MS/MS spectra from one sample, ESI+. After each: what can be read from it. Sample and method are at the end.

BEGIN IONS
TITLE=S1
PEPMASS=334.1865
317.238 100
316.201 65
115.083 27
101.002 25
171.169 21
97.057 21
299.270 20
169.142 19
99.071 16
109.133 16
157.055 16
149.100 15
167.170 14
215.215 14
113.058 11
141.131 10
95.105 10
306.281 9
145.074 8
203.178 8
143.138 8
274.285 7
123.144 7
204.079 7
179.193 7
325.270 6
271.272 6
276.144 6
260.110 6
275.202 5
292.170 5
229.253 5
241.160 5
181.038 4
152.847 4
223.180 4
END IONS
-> Composition C15H28NO7+; not identified further. A better scan would help confirm this. Elutes at 420 s.

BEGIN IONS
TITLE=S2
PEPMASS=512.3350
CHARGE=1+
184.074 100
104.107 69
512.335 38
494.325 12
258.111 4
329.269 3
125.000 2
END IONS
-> Tentatively the lipid LPC 16:0;O (C24H50NO8P, [M+H]+). Confidence 0.97. Elutes at 401 s.
Annotated peaks: m/z 512.335 precursor | m/z 494.325 C24H49NO7P+ (H2O lost) | m/z 258.111 C8H21NO6P+ | m/z 184.074 C5H15NO4P+ | m/z 104.107 C5H14NO+

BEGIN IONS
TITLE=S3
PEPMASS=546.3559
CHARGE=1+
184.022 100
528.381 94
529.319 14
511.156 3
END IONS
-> Composition C28H53NO7P+; not identified further. A better scan would help confirm this. Much of the strong signal is not assigned to this ion. Elutes at 426 s.

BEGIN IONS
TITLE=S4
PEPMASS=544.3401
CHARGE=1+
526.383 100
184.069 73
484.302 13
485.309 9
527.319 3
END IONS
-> Ion formula probably C28H51NO7P+. A better scan would help confirm this. Much of the strong signal is not assigned to this ion. Elutes at 400 s.

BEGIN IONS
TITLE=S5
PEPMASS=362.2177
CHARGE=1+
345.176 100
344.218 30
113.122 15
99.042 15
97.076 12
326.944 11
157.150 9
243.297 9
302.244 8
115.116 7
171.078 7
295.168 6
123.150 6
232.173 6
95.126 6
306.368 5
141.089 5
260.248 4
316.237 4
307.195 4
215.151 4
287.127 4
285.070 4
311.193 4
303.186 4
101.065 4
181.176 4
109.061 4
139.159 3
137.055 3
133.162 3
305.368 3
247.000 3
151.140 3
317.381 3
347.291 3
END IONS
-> Ion formula probably C17H32NO7+. A better scan would help confirm this. Elutes at 442 s.

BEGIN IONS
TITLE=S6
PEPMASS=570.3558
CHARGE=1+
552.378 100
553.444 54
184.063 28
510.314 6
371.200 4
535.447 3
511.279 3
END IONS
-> Composition C30H53NO7P+; not identified further. A better scan would help confirm this. Much of the strong signal is not assigned to this ion. Elutes at 426 s.

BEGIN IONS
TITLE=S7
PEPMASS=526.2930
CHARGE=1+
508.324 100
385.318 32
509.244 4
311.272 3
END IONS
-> Ion formula probably C30H36N7O2+. A better scan would help confirm this. Much of the strong signal is not assigned to this ion. Elutes at 404 s.

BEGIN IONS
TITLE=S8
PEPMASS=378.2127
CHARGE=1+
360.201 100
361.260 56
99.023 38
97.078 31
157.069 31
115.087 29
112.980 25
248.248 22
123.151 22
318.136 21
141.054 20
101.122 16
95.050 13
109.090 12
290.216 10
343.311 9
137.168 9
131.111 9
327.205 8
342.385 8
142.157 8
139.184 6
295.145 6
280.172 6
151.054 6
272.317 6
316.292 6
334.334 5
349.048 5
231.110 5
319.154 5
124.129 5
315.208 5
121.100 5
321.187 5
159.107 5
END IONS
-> Ion formula probably C17H32NO8+. A better scan would help confirm this. Elutes at 420 s.

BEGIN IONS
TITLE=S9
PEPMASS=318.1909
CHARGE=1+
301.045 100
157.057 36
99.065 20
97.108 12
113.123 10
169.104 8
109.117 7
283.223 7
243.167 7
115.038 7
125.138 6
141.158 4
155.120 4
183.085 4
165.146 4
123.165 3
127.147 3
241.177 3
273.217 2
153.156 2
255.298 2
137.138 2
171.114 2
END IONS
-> Composition C15H28NO6+; not identified further. A better scan would help confirm this. Elutes at 409 s.

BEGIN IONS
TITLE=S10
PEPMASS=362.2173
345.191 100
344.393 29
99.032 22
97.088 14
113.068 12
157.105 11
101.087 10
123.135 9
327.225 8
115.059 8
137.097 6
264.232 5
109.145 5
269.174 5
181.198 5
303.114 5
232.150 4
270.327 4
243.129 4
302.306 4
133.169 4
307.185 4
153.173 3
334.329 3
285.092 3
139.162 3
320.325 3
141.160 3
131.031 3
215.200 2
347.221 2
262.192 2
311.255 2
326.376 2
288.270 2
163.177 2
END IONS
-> Composition C17H32NO7+; not identified further. A better scan would help confirm this. Confidence 0.95. Elutes at 421 s.
Annotated peaks: m/z 345.191 C17H29O7+ (NH3 lost) | m/z 137.097 C9H13O+

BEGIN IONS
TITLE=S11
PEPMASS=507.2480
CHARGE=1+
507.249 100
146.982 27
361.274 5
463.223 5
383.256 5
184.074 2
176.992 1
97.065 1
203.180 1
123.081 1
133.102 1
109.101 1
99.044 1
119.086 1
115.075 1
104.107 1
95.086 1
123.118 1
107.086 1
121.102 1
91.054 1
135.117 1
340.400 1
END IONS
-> Ion formula probably C25H41NaO7P+. Confidence 0.59. Elutes at 410 s.
Structure candidates for C25H41O7P [M+Na]+, most likely first: CCCCCC=CCC=CCC=CCC=CCCCC(=O)OCC(O)COP1(=O)OCCO1 (in silico) (7%) | CCCCCC=CCC=CCC=CCC=CCCCC(=O)OC(CO)COP1(=O)OCCO1 (in silico) (3%) | not listed (90%)
Annotated peaks: m/z 507.249 precursor | m/z 463.223 C23H37NaO6P+ (C2H4O lost) | m/z 383.256 C23H36NaO3+ | m/z 361.274 C23H37O3+ | m/z 176.992 C3H7NaO5P+ | m/z 146.982 C2H5NaO4P+

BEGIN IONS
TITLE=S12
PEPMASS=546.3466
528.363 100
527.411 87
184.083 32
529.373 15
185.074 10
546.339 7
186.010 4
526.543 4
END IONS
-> Ion formula probably C28H51NO7P+. The selected precursor is its M+2 isotope peak. Elutes at 407 s.

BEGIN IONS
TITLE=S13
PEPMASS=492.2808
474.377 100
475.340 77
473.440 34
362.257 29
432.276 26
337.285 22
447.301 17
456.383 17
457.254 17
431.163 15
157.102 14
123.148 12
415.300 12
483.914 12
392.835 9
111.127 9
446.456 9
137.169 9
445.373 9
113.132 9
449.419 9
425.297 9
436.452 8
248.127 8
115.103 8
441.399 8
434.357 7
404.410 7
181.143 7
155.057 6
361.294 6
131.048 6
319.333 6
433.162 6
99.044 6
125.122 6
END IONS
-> Composition C23H42NO10+; not identified further. A better scan would help confirm this. Elutes at 410 s.

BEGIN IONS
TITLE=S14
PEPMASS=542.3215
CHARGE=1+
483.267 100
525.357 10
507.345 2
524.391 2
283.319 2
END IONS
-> Composition C26H50NNaO7P+; not identified further. A better scan would help confirm this. Much of the strong signal is not assigned to this ion. Elutes at 423 s.

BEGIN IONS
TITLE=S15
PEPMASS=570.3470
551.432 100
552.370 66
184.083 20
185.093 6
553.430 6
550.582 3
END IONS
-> Ion formula probably C30H51NO7P+. The selected precursor is its M+2 isotope peak. Elutes at 399 s.

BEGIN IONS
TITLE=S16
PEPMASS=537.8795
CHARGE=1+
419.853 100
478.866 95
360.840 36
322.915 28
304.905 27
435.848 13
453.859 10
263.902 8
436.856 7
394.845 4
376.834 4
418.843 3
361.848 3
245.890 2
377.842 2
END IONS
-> Likely inorganic or metal-containing ion. Confidence 0.80. Elutes at 441 s.

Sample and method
Sample origin: Homo sapiens
Acquired on: LTQ Velos ETD
Sample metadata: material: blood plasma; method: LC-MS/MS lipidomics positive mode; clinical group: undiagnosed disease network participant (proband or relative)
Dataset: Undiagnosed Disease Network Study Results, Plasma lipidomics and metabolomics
Keywords: metabolomics, lipidomics, rare disease, undiagnosed diseases, plasma
